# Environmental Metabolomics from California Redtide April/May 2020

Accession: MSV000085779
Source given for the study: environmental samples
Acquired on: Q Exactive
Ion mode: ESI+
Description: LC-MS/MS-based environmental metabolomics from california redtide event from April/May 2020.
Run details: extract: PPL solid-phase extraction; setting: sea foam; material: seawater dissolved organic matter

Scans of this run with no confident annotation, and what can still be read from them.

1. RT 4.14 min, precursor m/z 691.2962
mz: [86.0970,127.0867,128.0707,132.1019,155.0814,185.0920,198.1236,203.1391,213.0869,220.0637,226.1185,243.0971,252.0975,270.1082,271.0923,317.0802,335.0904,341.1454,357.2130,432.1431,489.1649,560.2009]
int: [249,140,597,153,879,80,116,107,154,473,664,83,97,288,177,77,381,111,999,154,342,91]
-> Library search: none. No confident formula. Low-mass fragments fit 155.0814 C7H11N2O2+, 132.1019 C6H14NO2+, 128.0707 C6H10NO2+, 127.0867 C6H11N2O+, 86.0970 C5H12N+. Often a marker: 86.0970 (leucine or isoleucine immonium); isomers are possible.

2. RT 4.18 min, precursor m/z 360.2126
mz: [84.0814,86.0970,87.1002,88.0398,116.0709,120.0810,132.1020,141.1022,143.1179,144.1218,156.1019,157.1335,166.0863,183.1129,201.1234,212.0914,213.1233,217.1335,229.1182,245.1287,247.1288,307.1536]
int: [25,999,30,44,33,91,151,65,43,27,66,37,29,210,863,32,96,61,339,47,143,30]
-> [M+H]+ of C16H29N3O6; a weak lead is Leu-Asp-Ile, CCC(C)C(NC(=O)C(CC(=O)O)NC(=O)C(N)CC(C)C)C(=O)O or something close to it.
Possible structures for C16H29N3O6 [M+H]+ (probability): 13% Ile-Asp-Ile, CCC(C)C(N)C(=O)NC(CC(=O)O)C(=O)NC(C(=O)O)C(C)CC; 8% Leu-Asp-Ile, CCC(C)C(NC(=O)C(CC(=O)O)NC(=O)C(N)CC(C)C)C(=O)O; 6% Ile-Asp-Leu, CCC(C)C(N)C(=O)NC(CC(=O)O)C(=O)NC(CC(C)C)C(=O)O; 6% Leu-Asp-Leu, CC(C)CC(N)C(=O)NC(CC(=O)O)C(=O)NC(CC(C)C)C(=O)O; 67% not listed
Assigned peaks: 86.0970 C5H12N+; 88.0398 C3H6NO2+; 120.0810 C8H10N+; 132.1020 C6H14NO2+; 141.1022 C7H13N2O+; 143.1179 C7H15N2O+; 156.1019 C8H14NO2+; 183.1129 C9H15N2O2+; 201.1234 C9H17N2O3+; 213.1233 C10H17N2O3+; 217.1335 C13H17N2O+; 229.1182 C10H17N2O4+; 245.1287 C14H17N2O2+; 247.1288 C10H19N2O5+

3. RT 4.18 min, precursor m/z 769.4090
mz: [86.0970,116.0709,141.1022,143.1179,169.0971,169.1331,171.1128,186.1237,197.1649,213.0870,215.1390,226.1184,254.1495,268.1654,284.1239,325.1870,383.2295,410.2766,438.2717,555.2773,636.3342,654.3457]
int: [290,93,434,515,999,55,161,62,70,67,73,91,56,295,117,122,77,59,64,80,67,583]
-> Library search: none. No confident formula. Low-mass fragments fit 171.1128 C8H15N2O2+, 169.0971 C8H13N2O2+, 143.1179 C7H15N2O+, 141.1022 C7H13N2O+, 116.0709 C5H10NO2+, 86.0970 C5H12N+. Often a marker: 86.0970 (leucine or isoleucine immonium); isomers are possible.

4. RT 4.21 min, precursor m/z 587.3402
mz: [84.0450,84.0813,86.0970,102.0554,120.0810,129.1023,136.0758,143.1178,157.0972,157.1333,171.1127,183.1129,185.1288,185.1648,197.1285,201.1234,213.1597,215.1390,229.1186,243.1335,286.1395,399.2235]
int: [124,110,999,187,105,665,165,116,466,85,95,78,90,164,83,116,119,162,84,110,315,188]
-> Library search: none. Tentative formulas, best first: C26H47N6O9+, score 0.09. Low-mass fragments fit 171.1127 C8H15N2O2+, 157.1333 C8H17N2O+, 157.0972 C7H13N2O2+, 143.1178 C7H15N2O+, 136.0758 C8H10NO+, 129.1023 C6H13N2O+, 120.0810 C8H10N+, 102.0554 C4H8NO2+, 86.0970 C5H12N+, 84.0813 C5H10N+, 84.0450 C4H6NO+. Often a marker: 136.0758 (tyrosine immonium), 86.0970 (leucine or isoleucine immonium); isomers are possible.

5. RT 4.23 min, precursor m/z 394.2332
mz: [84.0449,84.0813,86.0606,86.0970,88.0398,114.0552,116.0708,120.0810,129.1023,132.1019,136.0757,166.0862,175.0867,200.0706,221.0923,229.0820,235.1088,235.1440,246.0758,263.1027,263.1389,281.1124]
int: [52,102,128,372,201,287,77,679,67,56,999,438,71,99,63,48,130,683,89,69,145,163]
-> [M+H]+ of C20H31N3O5; a weak lead is Tyr-Val-Ile, CCC(C)C(NC(=O)C(NC(=O)C(N)Cc1ccc(O)cc1)C(C)C)C(=O)O or something close to it.
Possible structures for C20H31N3O5 [M+H]+ (probability): 19% Tyr-Val-Ile, CCC(C)C(NC(=O)C(NC(=O)C(N)Cc1ccc(O)cc1)C(C)C)C(=O)O; 4% Tyr-Val-Leu, CC(C)CC(NC(=O)C(NC(=O)C(N)Cc1ccc(O)cc1)C(C)C)C(=O)O; 77% not listed
Assigned peaks: 84.0449 C4H6NO+; 84.0813 C5H10N+; 86.0606 C4H8NO+; 86.0970 C5H12N+; 88.0398 C3H6NO2+; 114.0552 C5H8NO2+; 116.0708 C5H10NO2+; 120.0810 C8H10N+; 129.1023 C6H13N2O+; 132.1019 C6H14NO2+; 136.0757 C8H10NO+; 166.0862 C9H12NO2+; 175.0867 C10H11N2O+; 200.0706 C12H10NO2+; 221.0923 C11H13N2O3+; 229.0820 C9H13N2O5+; 235.1088 C12H15N2O3+; 235.1440 C13H19N2O2+; 263.1027 C13H15N2O4+; 263.1389 C14H19N2O3+

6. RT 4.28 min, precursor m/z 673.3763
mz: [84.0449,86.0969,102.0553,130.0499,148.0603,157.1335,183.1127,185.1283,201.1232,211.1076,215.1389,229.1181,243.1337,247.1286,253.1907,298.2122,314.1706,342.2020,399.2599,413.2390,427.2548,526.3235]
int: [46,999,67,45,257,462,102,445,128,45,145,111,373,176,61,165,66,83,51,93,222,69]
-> [M+H]+ of C30H52N6O11; a weak lead is CC(C)CC(NC(=O)C(N)CC(=O)O)C(=O)NC(C)C(=O)NC(CC(C)C)C(=O)NC(CC(C)C)C(=O)NC(CCC(=O)O)C(=O)O or something close to it.
Assigned peaks: 84.0449 C4H6NO+; 86.0969 C5H12N+; 102.0553 C4H8NO2+; 130.0499 C5H8NO3+; 148.0603 C5H10NO4+; 157.1335 C8H17N2O+; 183.1127 C9H15N2O2+; 185.1283 C9H17N2O2+; 201.1232 C9H17N2O3+; 211.1076 C10H15N2O3+; 215.1389 C10H19N2O3+; 229.1181 C10H17N2O4+; 243.1337 C11H19N2O4+; 247.1286 C10H19N2O5+; 253.1907 C14H25N2O2+; 298.2122 C15H28N3O3+; 314.1706 C14H24N3O5+; 342.2020 C16H28N3O5+

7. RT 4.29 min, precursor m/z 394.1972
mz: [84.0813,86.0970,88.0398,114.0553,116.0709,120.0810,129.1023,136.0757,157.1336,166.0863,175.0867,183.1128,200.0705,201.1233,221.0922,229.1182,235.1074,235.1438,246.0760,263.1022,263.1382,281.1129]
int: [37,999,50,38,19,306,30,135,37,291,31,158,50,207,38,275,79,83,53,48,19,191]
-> C19H28N3O6+; most likely C19H27N3O6 as [M+H]+. No structure assigned.
Possible structures for C19H27N3O6 [M+H]+ (probability): 30% Ile-Asp-Phe, CCC(C)C(N)C(=O)NC(CC(=O)O)C(=O)NC(Cc1ccccc1)C(=O)O; 12% Leu-Asp-Phe, CC(C)CC(N)C(=O)NC(CC(=O)O)C(=O)NC(Cc1ccccc1)C(=O)O; 58% not listed
Assigned peaks: 86.0970 C5H12N+; 88.0398 C3H6NO2+; 120.0810 C8H10N+; 136.0757 C8H10NO+; 166.0863 C9H12NO2+; 183.1128 C9H15N2O2+; 200.0705 C12H10NO2+; 201.1233 C9H17N2O3+; 229.1182 C10H17N2O4+; 235.1074 C12H15N2O3+; 235.1438 C13H19N2O2+; 246.0760 C13H12NO4+; 263.1022 C13H15N2O4+; 281.1129 C13H17N2O5+

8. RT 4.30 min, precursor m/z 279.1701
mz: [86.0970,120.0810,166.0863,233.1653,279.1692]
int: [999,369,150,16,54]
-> [M+H]+ of C15H22N2O3; a weak lead is H-Leu-Phe-OH, CC(C)CC(N)C(=O)NC(Cc1ccccc1)C(=O)O or something close to it. Class: Carboxylic acids and derivatives.
Possible structures for C15H22N2O3 [M+H]+ (probability): 53% H-Leu-Phe-OH, CC(C)CC(N)C(=O)NC(Cc1ccccc1)C(=O)O; 6% H-Ile-Phe, CCC(C)C(N)C(=O)NC(Cc1ccccc1)C(=O)O; 41% not listed
Assigned peaks: 86.0970 C5H12N+; 120.0810 C8H10N+; 166.0863 C9H12NO2+; 279.1692 precursor

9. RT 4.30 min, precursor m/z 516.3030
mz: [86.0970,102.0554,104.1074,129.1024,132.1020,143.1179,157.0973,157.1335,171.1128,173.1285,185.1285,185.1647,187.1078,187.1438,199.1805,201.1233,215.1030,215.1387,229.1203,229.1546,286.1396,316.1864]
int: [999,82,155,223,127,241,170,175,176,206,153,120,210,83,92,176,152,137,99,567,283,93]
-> Ion formula probably C23H42N5O8+. This scan alone may not settle the call.
Assigned peaks: 86.0970 C5H12N+; 102.0554 C4H8NO2+; 104.1074 C5H14NO+; 129.1024 C6H13N2O+; 132.1020 C6H14NO2+; 143.1179 C7H15N2O+; 157.0973 C7H13N2O2+; 157.1335 C8H17N2O+; 171.1128 C8H15N2O2+; 173.1285 C8H17N2O2+; 185.1285 C9H17N2O2+; 185.1647 C10H21N2O+; 187.1078 C8H15N2O3+; 187.1438 C9H19N2O2+; 199.1805 C11H23N2O+; 201.1233 C9H17N2O3+; 215.1030 C9H15N2O4+; 215.1387 C10H19N2O3+; 229.1546 C11H21N2O3+; 286.1396 C12H20N3O5+; 316.1864 C14H26N3O5+

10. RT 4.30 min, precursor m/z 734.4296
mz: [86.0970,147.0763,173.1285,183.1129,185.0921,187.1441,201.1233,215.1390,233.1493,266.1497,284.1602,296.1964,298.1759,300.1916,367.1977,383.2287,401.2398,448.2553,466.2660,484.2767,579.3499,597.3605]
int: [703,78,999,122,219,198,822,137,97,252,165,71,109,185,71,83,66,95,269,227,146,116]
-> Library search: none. No confident formula. Low-mass fragments fit 173.1285 C8H17N2O2+, 147.0763 C5H11N2O3+, 86.0970 C5H12N+. Often a marker: 86.0970 (leucine or isoleucine immonium); isomers are possible.

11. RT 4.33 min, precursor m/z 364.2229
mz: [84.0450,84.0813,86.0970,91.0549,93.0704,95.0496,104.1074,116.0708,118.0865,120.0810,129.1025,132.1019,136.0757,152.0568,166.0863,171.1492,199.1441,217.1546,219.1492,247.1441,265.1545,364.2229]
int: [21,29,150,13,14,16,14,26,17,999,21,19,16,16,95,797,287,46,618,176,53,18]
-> [M+H]+ of C19H29N3O4; a weak lead is Val-Val-Phe, CC(C)C(N)C(=O)NC(C(=O)NC(Cc1ccccc1)C(=O)O)C(C)C or something close to it. Class: Polypeptides.
Possible structures for C19H29N3O4 [M+H]+ (probability): 70% Val-Val-Phe, CC(C)C(N)C(=O)NC(C(=O)NC(Cc1ccccc1)C(=O)O)C(C)C; 30% not listed
Assigned peaks: 86.0970 C5H12N+; 120.0810 C8H10N+; 166.0863 C9H12NO2+; 171.1492 C9H19N2O+; 199.1441 C10H19N2O2+; 217.1546 C10H21N2O3+; 219.1492 C13H19N2O+; 247.1441 C14H19N2O2+; 265.1545 C14H21N2O3+ (loss of C5H9NO); 364.2229 precursor

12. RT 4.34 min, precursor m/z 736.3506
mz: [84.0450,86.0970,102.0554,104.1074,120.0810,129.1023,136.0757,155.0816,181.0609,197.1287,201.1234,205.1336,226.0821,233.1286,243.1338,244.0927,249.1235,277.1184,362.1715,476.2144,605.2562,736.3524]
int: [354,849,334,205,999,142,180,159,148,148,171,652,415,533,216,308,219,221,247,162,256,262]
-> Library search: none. No confident formula. Low-mass fragments fit 155.0816 C7H11N2O2+, 136.0757 C8H10NO+, 129.1023 C6H13N2O+, 120.0810 C8H10N+, 104.1074 C5H14NO+, 102.0554 C4H8NO2+, 86.0970 C5H12N+, 84.0450 C4H6NO+. Often a marker: 136.0757 (tyrosine immonium), 120.0810 (phenylalanine immonium), 104.1074 (choline); isomers are possible.

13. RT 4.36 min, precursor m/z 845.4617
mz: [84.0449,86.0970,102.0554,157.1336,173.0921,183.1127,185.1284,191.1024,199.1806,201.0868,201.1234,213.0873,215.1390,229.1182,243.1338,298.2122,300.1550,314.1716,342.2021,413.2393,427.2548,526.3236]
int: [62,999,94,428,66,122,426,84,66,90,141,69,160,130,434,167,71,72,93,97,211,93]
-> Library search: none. No confident formula. Low-mass fragments fit 173.0921 C7H13N2O3+, 157.1336 C8H17N2O+, 102.0554 C4H8NO2+, 86.0970 C5H12N+, 84.0449 C4H6NO+. Often a marker: 86.0970 (leucine or isoleucine immonium); isomers are possible.

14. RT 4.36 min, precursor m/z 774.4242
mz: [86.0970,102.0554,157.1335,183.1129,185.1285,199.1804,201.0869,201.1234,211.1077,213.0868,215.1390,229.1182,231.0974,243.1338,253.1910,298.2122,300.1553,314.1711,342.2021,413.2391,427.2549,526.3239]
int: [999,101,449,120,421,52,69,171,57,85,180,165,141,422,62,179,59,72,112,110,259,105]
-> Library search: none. No confident formula. Low-mass fragments fit 157.1335 C8H17N2O+, 102.0554 C4H8NO2+, 86.0970 C5H12N+. Often a marker: 86.0970 (leucine or isoleucine immonium); isomers are possible.

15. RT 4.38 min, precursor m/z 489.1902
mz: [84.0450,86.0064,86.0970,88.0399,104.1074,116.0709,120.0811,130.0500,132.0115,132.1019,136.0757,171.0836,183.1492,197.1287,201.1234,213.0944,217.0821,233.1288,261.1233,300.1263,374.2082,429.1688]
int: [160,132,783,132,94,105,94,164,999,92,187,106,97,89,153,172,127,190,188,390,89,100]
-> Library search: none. Tentative formulas, best first: C21H33N2O9S+, score 0.25. Precursor loses C2H4O2 to 429.1688. Low-mass fragments fit 136.0757 C8H10NO+, 132.1019 C6H14NO2+, 130.0500 C5H8NO3+, 120.0811 C8H10N+, 116.0709 C5H10NO2+, 104.1074 C5H14NO+, 88.0399 C3H6NO2+, 86.0970 C5H12N+, 84.0450 C4H6NO+. Often a marker: 136.0757 (tyrosine immonium), 86.0970 (leucine or isoleucine immonium), 84.0450 (glutamate or glutamine fragment); isomers are possible.

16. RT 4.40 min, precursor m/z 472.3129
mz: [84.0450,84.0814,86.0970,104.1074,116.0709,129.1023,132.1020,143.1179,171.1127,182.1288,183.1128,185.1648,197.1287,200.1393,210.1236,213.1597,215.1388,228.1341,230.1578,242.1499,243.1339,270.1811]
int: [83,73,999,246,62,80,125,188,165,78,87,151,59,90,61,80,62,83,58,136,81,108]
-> C22H42N5O6+; most likely C22H41N5O6 as [M+H]+. No structure assigned.
Assigned peaks: 84.0450 C4H6NO+; 84.0814 C5H10N+; 86.0970 C5H12N+; 104.1074 C5H14NO+; 116.0709 C5H10NO2+; 129.1023 C6H13N2O+; 132.1020 C6H14NO2+; 143.1179 C7H15N2O+; 171.1127 C8H15N2O2+; 182.1288 C9H16N3O+; 183.1128 C9H15N2O2+; 185.1648 C10H21N2O+; 197.1287 C10H17N2O2+; 200.1393 C9H18N3O2+; 210.1236 C10H16N3O2+; 213.1597 C11H21N2O2+; 215.1388 C10H19N2O3+; 228.1341 C10H18N3O3+; 242.1499 C11H20N3O3+; 243.1339 C11H19N2O4+; 270.1811 C13H24N3O3+

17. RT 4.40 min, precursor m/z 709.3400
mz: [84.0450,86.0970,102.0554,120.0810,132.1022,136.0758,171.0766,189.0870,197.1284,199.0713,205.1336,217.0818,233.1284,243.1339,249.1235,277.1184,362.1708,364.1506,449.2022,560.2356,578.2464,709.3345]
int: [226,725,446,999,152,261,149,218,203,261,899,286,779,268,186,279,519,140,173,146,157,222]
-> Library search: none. No confident formula. Low-mass fragments fit 171.0766 C7H11N2O3+, 136.0758 C8H10NO+, 132.1022 C6H14NO2+, 120.0810 C8H10N+, 102.0554 C4H8NO2+, 86.0970 C5H12N+, 84.0450 C4H6NO+. Often a marker: 136.0758 (tyrosine immonium), 120.0810 (phenylalanine immonium), 86.0970 (leucine or isoleucine immonium); isomers are possible.

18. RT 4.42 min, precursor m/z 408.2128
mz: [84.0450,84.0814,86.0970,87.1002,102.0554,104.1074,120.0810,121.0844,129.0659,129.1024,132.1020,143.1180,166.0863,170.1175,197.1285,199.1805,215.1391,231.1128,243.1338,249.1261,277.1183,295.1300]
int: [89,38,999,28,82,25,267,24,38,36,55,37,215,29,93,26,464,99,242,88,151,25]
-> [M+H]+ of C20H29N3O6; a weak lead is Ile-Glu-Phe, CCC(C)C(N)C(=O)NC(CCC(=O)O)C(=O)NC(Cc1ccccc1)C(=O)O or something close to it.
Possible structures for C20H29N3O6 [M+H]+ (probability): 34% Ile-Glu-Phe, CCC(C)C(N)C(=O)NC(CCC(=O)O)C(=O)NC(Cc1ccccc1)C(=O)O; 9% Leu-Glu-Phe, CC(C)CC(N)C(=O)NC(CCC(=O)O)C(=O)NC(Cc1ccccc1)C(=O)O; 4% Glu-Ile-Phe, CCC(C)C(NC(=O)C(N)CCC(=O)O)C(=O)NC(Cc1ccccc1)C(=O)O; 53% not listed
Assigned peaks: 84.0450 C4H6NO+; 86.0970 C5H12N+; 102.0554 C4H8NO2+; 120.0810 C8H10N+; 132.1020 C6H14NO2+; 166.0863 C9H12NO2+; 197.1285 C10H17N2O2+; 215.1391 C10H19N2O3+; 231.1128 C13H15N2O2+; 243.1338 C11H19N2O4+; 277.1183 C14H17N2O4+

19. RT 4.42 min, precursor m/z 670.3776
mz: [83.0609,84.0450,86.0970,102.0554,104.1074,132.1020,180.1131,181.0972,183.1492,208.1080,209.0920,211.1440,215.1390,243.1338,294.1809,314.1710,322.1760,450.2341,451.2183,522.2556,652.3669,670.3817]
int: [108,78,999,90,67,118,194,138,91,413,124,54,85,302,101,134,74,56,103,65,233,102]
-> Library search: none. No confident formula. Precursor loses H2O to 652.3669. Low-mass fragments fit 132.1020 C6H14NO2+, 104.1074 C5H14NO+, 102.0554 C4H8NO2+, 86.0970 C5H12N+, 84.0450 C4H6NO+, 83.0609 C4H7N2+. Often a marker: 86.0970 (leucine or isoleucine immonium); isomers are possible.

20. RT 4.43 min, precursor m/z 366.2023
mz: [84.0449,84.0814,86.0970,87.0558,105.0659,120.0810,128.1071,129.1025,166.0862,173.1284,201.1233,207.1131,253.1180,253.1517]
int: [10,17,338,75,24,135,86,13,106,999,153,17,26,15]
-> [M+H]+ of C18H27N3O5; a weak lead is Ser-Leu-Phe, CC(C)CC(NC(=O)C(N)CO)C(=O)NC(Cc1ccccc1)C(=O)O or something close to it. Class: Polypeptides.
Possible structures for C18H27N3O5 [M+H]+ (probability): 26% Ser-Leu-Phe, CC(C)CC(NC(=O)C(N)CO)C(=O)NC(Cc1ccccc1)C(=O)O; 7% Ser-Ile-Phe, CCC(C)C(NC(=O)C(N)CO)C(=O)NC(Cc1ccccc1)C(=O)O; 67% not listed
Assigned peaks: 86.0970 C5H12N+; 87.0558 C3H7N2O+; 120.0810 C8H10N+; 128.1071 C7H14NO+; 166.0862 C9H12NO2+; 173.1284 C8H17N2O2+; 201.1233 C9H17N2O3+

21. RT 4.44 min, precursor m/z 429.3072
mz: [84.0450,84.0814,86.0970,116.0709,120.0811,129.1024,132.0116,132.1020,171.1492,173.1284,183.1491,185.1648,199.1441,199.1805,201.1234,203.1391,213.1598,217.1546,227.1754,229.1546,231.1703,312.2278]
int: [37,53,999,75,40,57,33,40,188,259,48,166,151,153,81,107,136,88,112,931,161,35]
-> C21H41N4O5+; most likely C21H40N4O5 as [M+H]+. No structure assigned.
Assigned peaks: 84.0814 C5H10N+; 86.0970 C5H12N+; 116.0709 C5H10NO2+; 120.0811 C8H10N+; 129.1024 C6H13N2O+; 132.1020 C6H14NO2+; 171.1492 C9H19N2O+; 173.1284 C8H17N2O2+; 183.1491 C10H19N2O+; 185.1648 C10H21N2O+; 199.1441 C10H19N2O2+; 199.1805 C11H23N2O+; 201.1234 C9H17N2O3+; 203.1391 C9H19N2O3+; 213.1598 C11H21N2O2+; 217.1546 C10H21N2O3+; 227.1754 C12H23N2O2+; 229.1546 C11H21N2O3+; 231.1703 C11H23N2O3+

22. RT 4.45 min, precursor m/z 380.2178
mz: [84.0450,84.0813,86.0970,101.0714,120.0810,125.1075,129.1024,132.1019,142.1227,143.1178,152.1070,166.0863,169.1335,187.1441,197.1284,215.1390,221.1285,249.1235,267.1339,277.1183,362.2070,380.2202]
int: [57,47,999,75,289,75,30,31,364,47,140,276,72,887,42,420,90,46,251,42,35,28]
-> [M+H]+ of C19H29N3O5; a weak lead is Ile-Thr-Phe, CCC(C)C(N)C(=O)NC(C(=O)NC(Cc1ccccc1)C(=O)O)C(C)O or something close to it. Class: Polypeptides.
Possible structures for C19H29N3O5 [M+H]+ (probability): 56% Ile-Thr-Phe, CCC(C)C(N)C(=O)NC(C(=O)NC(Cc1ccccc1)C(=O)O)C(C)O; 8% Leu-Thr-Phe, CC(C)CC(N)C(=O)NC(C(=O)NC(Cc1ccccc1)C(=O)O)C(C)O; 36% not listed
Assigned peaks: 84.0450 C4H6NO+; 84.0813 C5H10N+; 86.0970 C5H12N+; 101.0714 C4H9N2O+; 120.0810 C8H10N+; 125.1075 C7H13N2+; 142.1227 C8H16NO+; 143.1178 C7H15N2O+; 152.1070 C9H14NO+; 166.0863 C9H12NO2+; 169.1335 C9H17N2O+; 187.1441 C9H19N2O2+; 197.1284 C10H17N2O2+; 215.1390 C10H19N2O3+; 221.1285 C12H17N2O2+; 249.1235 C13H17N2O3+; 267.1339 C13H19N2O4+; 277.1183 C14H17N2O4+; 380.2202 precursor
